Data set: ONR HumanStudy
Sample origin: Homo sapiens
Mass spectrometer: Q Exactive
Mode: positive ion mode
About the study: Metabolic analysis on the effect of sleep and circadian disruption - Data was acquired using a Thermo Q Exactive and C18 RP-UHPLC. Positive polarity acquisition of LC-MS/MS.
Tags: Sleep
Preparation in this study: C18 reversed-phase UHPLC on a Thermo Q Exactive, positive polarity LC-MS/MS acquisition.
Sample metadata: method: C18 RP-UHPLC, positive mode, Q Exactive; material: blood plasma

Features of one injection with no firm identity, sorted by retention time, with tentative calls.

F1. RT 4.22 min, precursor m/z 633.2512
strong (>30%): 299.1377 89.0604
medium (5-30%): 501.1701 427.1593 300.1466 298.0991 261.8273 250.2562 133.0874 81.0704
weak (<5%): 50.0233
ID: By mass alone: 89.0604 C4H9O2+, 81.0704 C6H9+. Possible markers: 89.0604 (polyethylene glycol unit).

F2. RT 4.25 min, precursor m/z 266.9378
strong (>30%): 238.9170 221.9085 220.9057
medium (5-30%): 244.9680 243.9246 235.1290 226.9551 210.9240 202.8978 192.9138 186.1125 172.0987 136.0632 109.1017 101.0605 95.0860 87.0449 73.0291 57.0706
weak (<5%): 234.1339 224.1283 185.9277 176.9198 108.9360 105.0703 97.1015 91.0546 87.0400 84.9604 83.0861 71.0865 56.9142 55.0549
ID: Likely inorganic or metal-containing ion.

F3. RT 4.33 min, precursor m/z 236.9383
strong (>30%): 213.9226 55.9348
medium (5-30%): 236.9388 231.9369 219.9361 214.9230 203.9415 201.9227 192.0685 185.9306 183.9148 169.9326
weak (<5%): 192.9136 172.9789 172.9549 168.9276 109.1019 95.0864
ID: Likely inorganic or metal-containing ion.

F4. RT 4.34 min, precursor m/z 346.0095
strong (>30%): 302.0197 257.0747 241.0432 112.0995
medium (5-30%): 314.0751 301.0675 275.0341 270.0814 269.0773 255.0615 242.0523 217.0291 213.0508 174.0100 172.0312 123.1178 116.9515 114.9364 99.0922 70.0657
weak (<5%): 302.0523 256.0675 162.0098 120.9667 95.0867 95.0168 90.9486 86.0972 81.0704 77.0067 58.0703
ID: Likely iron adduct ion: FeC10H14N2O8+. This scan alone may not settle the call.

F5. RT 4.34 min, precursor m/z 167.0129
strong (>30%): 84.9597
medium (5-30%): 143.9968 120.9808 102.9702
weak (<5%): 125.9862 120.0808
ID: Likely inorganic or metal-containing ion.

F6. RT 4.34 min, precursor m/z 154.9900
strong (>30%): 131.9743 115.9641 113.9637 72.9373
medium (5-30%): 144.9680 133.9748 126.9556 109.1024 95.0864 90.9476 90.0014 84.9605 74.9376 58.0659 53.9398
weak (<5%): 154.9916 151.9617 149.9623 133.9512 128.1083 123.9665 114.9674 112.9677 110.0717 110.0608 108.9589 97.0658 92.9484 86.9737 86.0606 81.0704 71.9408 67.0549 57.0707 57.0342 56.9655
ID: Likely inorganic or metal-containing ion.

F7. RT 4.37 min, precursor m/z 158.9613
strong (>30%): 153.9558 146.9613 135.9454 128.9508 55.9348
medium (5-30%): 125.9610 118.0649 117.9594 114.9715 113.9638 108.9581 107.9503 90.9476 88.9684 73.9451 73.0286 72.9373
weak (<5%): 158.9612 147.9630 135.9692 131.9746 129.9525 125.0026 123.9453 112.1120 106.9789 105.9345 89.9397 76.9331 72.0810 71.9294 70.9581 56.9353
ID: Likely inorganic or metal-containing ion.

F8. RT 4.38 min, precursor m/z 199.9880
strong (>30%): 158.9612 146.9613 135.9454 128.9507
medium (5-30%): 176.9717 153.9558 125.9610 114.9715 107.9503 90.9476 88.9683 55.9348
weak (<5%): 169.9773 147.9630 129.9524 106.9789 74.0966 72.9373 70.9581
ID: Likely inorganic or metal-containing ion.

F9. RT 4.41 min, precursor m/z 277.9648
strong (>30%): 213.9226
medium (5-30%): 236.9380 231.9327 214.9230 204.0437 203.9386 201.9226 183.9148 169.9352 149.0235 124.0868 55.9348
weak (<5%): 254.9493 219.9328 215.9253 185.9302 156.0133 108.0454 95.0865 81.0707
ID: Likely inorganic or metal-containing ion.

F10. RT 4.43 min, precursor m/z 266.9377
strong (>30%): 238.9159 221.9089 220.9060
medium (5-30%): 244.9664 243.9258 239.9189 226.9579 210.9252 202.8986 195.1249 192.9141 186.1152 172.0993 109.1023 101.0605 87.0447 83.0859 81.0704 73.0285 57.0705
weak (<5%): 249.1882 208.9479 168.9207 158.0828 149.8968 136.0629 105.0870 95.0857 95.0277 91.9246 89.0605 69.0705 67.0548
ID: Likely inorganic or metal-containing ion.

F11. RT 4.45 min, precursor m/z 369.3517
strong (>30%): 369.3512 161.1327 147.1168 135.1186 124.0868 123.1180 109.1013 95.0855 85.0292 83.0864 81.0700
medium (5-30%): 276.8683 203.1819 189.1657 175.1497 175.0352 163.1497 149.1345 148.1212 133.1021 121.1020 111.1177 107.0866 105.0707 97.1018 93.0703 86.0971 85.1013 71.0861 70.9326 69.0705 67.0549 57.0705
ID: By mass alone: 161.1327 C12H17+, 147.1168 C11H15+, 133.1021 C10H13+, 121.1020 C9H13+, 111.1177 C8H15+, 109.1013 C8H13+, 105.0707 C8H9+, 97.1018 C7H13+, 95.0855 C7H11+, 93.0703 C7H9+, 86.0971 C5H12N+, 85.1013 C6H13+, 85.0292 C4H5O2+, 83.0864 C6H11+, 81.0700 C6H9+, 71.0861 C5H11+, 69.0705 C5H9+, 67.0549 C5H7+, 57.0705 C4H9+.

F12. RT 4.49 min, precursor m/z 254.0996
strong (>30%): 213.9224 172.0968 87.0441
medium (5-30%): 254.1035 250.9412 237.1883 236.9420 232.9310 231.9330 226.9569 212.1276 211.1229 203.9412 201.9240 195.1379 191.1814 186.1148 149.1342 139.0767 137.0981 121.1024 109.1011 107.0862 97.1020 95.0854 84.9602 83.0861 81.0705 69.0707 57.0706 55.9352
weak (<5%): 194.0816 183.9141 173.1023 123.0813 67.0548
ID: Tentatively 2-[acetyl(2-acetyloxyethyl)amino]ethyl acetate, CC(=O)OCCN(CCOC(C)=O)C(C)=O (C10H17NO5, [M+Na]+). Class: Carboxylic acids and derivatives.
Assigned peaks: 194.0816 C10H12NO3+ (loss of H5NaO2); 172.0968 C8H14NO3+ (loss of C2H3NaO2); 109.1011 C8H13+ (loss of C2H4NNaO5); 107.0862 C8H11+ (loss of C2H6NNaO5); 97.1020 C7H13+ (loss of C3H4NNaO5); 95.0854 C7H11+ (loss of C3H6NNaO5); 87.0441 C4H7O2+ (loss of C6H10NNaO3); 83.0861 C6H11+ (loss of C4H6NNaO5); 81.0705 C6H9+ (loss of C4H8NNaO5); 69.0707 C5H9+ (loss of C5H8NNaO5); 57.0706 C4H9+ (loss of C6H8NNaO5)
Chance of each structure for C10H17NO5 [M+Na]+: 65% 2-[acetyl(2-acetyloxyethyl)amino]ethyl acetate, CC(=O)OCCN(CCOC(C)=O)C(C)=O; 35% not listed

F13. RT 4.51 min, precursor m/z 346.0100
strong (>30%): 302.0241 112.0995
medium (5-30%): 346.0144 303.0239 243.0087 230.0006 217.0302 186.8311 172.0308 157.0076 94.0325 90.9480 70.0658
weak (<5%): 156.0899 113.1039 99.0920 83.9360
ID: Likely iron adduct ion: FeC10H14N2O8+. This scan alone may not settle the call.

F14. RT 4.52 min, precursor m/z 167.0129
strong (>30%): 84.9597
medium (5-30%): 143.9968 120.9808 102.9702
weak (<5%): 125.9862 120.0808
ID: Likely inorganic or metal-containing ion.

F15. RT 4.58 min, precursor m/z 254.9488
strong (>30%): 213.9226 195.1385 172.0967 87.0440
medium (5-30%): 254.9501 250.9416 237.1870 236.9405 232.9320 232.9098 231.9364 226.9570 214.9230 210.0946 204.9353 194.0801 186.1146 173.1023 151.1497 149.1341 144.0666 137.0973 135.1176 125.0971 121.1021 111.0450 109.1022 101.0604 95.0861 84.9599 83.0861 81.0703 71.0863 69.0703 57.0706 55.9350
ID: Likely inorganic or metal-containing ion. This scan alone may not settle the call.

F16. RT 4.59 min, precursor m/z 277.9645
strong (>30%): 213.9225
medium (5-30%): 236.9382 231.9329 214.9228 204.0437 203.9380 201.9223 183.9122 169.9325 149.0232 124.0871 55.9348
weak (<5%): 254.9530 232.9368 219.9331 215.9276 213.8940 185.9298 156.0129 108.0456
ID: Likely inorganic or metal-containing ion.
